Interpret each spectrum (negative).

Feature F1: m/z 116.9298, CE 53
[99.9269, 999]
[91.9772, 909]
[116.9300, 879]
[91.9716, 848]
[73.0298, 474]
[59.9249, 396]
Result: Likely inorganic or metal-containing ion. Confidence 0.80. The spectrum may be mixed. It comes off at 13.5 min.

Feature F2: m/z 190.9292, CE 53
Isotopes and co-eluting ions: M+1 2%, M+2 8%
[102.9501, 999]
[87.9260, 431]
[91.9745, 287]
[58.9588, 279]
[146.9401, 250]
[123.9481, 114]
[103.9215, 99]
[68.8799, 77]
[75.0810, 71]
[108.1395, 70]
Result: Likely inorganic or metal-containing ion. Confidence 0.80. It comes off at 13.5 min.

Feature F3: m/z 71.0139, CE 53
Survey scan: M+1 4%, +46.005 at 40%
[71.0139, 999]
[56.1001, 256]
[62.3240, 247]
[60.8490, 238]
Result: Ion formula probably C3H3O2-. This ion alone may not settle the call. It comes off at 13.5 min.

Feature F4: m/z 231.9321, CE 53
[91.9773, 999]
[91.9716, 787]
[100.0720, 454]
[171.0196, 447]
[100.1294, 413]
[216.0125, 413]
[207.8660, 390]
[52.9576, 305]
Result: Likely inorganic or metal-containing ion. A better scan would help confirm this. Confidence 0.78. It comes off at 13.6 min.

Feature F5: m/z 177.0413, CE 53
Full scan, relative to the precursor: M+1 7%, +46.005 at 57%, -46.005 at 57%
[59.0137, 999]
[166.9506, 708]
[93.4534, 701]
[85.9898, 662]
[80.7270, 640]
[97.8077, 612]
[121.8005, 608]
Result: Ion formula probably C7H5N4O2-. Much of the strong signal is not assigned to this ion. It comes off at 13.6 min.

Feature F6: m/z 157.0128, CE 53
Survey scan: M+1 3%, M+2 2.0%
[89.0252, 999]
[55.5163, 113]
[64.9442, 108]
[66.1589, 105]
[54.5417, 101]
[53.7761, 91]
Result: Ion formula probably C5H2N4NaO-. This ion alone may not settle the call. Much of the strong signal is not assigned to this ion. It comes off at 13.6 min.

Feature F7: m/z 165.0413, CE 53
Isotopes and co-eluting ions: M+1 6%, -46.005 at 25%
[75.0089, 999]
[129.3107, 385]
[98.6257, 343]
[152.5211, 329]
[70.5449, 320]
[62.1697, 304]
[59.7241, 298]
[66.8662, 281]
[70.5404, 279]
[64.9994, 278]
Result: Ion formula probably C6H5N4O2-. Much of the strong signal is not assigned to this ion. It comes off at 13.6 min.

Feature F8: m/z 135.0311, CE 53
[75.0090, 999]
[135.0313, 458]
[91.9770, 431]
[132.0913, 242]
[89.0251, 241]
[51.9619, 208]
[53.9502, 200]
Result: Ion formula probably C5H3N4O-. A better scan would help confirm this. The spectrum may be mixed. It comes off at 13.6 min.

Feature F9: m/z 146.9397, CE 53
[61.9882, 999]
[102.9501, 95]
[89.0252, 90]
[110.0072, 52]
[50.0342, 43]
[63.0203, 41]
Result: Likely inorganic or metal-containing ion. A better scan would help confirm this. Confidence 0.77. The spectrum may be mixed. It comes off at 13.7 min.

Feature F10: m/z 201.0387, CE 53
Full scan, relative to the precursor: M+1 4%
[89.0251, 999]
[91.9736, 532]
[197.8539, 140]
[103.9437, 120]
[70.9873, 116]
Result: Likely inorganic or metal-containing ion. Confidence 0.65. It comes off at 13.7 min.

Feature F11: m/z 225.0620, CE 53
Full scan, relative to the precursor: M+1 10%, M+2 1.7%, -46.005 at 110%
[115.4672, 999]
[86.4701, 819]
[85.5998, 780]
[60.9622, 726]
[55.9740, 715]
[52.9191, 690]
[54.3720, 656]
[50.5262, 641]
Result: Ion formula probably C8H9N4O4-. This ion alone may not settle the call. Much of the strong signal is not assigned to this ion. It comes off at 13.7 min.

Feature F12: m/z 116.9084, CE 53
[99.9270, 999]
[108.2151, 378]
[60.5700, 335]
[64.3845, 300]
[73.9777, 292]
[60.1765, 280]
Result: Likely inorganic or metal-containing ion. A better scan would help confirm this. Confidence 0.78. The spectrum may be mixed. It comes off at 13.7 min.

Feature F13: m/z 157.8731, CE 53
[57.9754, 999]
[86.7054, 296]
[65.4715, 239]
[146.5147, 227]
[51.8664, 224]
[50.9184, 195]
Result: Likely inorganic or metal-containing ion. A better scan would help confirm this. Confidence 0.78. It comes off at 13.7 min.

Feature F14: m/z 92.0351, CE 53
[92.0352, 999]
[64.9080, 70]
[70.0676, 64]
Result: Composition C2H6NO3-; not identified further. A better scan would help confirm this. It comes off at 13.8 min.

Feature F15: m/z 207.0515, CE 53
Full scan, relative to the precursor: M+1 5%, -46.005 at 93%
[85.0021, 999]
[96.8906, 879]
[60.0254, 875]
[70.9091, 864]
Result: Ion formula probably C7H11O7-. A better scan would help confirm this. Much of the strong signal is not assigned to this ion. It comes off at 13.8 min.

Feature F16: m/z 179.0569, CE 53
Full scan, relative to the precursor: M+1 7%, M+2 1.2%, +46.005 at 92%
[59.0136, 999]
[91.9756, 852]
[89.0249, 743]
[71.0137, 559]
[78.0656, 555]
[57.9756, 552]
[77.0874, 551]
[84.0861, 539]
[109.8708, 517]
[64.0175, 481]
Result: Ion formula probably C7H7N4O2-. Much of the strong signal is not assigned to this ion. It comes off at 13.8 min.

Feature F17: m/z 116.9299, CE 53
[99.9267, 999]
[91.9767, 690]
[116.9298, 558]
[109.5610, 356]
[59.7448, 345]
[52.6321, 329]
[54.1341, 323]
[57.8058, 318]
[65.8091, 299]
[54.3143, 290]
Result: Likely inorganic or metal-containing ion. A better scan would help confirm this. Confidence 0.78. The spectrum may be mixed. It comes off at 13.9 min.

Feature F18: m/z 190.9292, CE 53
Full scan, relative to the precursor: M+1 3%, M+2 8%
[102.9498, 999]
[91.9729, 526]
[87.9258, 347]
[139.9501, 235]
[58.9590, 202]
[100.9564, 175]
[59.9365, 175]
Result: Likely inorganic or metal-containing ion. A better scan would help confirm this. Confidence 0.78. It comes off at 13.9 min.

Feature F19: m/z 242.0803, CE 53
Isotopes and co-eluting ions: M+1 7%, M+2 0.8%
[78.9594, 999] <O3P->
[169.0482, 55]
[168.0445, 44] <C4H11NO4P- (loss of C3H6O2)>
[91.9752, 32]
[79.9635, 17]
[87.1233, 15]
Result: C7H17NO6P-; most likely C7H18NO6P as [M-H]-. No structure assigned. Confidence 0.82. It comes off at 13.9 min.

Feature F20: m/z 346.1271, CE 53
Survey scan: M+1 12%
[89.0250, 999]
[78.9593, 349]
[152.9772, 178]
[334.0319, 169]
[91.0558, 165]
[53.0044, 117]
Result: Formula candidates: C11H25NO9P- 0.49. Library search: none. It comes off at 13.9 min.

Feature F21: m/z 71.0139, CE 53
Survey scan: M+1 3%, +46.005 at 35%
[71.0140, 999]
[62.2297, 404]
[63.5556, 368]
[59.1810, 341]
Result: Ion formula probably C3H3O2-. This ion alone may not settle the call. It comes off at 13.9 min.

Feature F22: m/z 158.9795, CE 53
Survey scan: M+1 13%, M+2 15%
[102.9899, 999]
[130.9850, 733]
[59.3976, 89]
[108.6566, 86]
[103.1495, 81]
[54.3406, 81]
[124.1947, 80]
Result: Likely inorganic or metal-containing ion. A better scan would help confirm this. Confidence 0.78. It comes off at 14.0 min.

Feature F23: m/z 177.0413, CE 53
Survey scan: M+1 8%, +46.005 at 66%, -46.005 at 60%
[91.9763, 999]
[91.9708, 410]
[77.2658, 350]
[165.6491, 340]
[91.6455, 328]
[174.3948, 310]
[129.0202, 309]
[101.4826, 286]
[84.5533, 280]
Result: Ion formula probably C7H5N4O2-. This ion alone may not settle the call. Much of the strong signal is not assigned to this ion. It comes off at 14.0 min.

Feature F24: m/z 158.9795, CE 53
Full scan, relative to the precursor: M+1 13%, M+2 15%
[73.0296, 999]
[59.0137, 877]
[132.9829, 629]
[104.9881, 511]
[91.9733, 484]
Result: Likely inorganic or metal-containing ion. A better scan would help confirm this. Confidence 0.78. It comes off at 14.0 min.

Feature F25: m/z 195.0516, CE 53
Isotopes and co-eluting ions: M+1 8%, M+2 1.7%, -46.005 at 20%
[75.0089, 999] <C2H3O3->
[195.0522, 544] <C7H7N4O3- precursor>
[59.0136, 462] <C2H3O2->
[172.7657, 216]
[142.2465, 196]
[53.2889, 171]
Result: Ion formula probably C7H7N4O3-. A better scan would help confirm this. Confidence 0.75. It comes off at 14.0 min.

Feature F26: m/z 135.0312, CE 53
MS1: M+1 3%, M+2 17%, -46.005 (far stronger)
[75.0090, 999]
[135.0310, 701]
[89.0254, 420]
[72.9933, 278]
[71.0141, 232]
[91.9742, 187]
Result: Mass differences fit CH2O2 to 89.0254. Formula: undetermined. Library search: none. It comes off at 14.0 min.

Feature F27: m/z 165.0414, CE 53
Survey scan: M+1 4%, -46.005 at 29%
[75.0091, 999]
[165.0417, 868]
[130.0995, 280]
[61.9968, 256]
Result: Ion formula probably C6H5N4O2-. Much of the strong signal is not assigned to this ion. It comes off at 14.0 min.

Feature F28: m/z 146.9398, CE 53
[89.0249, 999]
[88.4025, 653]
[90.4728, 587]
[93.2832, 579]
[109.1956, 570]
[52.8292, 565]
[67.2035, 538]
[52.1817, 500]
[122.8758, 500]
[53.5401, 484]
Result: Likely inorganic or metal-containing ion. A better scan would help confirm this. Confidence 0.78. It comes off at 14.1 min.

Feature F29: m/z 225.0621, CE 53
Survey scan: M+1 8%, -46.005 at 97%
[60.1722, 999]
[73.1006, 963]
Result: Ion formula probably C8H9N4O4-. This ion alone may not settle the call. Much of the strong signal is not assigned to this ion. It comes off at 14.1 min.

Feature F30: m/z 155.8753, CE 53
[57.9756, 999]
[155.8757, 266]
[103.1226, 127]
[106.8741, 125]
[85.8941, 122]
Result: Likely inorganic or metal-containing ion. Confidence 0.65. It comes off at 14.1 min.

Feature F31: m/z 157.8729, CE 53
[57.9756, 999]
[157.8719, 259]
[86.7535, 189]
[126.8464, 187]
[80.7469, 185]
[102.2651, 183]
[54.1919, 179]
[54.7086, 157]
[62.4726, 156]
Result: Likely inorganic or metal-containing ion. Confidence 0.80. It comes off at 14.1 min.

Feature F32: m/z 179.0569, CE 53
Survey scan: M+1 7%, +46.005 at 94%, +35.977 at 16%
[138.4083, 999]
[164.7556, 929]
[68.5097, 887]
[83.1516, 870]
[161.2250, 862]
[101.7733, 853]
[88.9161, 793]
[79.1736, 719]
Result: Ion formula probably C7H7N4O2-. A better scan would help confirm this. Much of the strong signal is not assigned to this ion. It comes off at 14.2 min.

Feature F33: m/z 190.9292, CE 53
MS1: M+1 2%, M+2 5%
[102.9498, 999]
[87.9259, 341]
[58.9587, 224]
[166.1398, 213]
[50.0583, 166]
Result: Likely inorganic or metal-containing ion. Confidence 0.65. It comes off at 14.3 min.

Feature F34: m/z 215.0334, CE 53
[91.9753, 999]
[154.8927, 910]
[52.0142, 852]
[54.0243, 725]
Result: Ion formula probably C7H8ClN4O2-. This ion alone may not settle the call. Much of the strong signal is not assigned to this ion. It comes off at 14.3 min.

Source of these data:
Sample origin: Rattus norvegicus
Acquired on: Thermo Q Exactive Orbitrap
Study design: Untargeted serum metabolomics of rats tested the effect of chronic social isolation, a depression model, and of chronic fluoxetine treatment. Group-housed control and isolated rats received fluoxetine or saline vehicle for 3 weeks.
Treatment: vehicle (saline)
Time: 3 weeks treatment
Health: control (group housed)
Material: serum
This injection: group: Control
Dataset: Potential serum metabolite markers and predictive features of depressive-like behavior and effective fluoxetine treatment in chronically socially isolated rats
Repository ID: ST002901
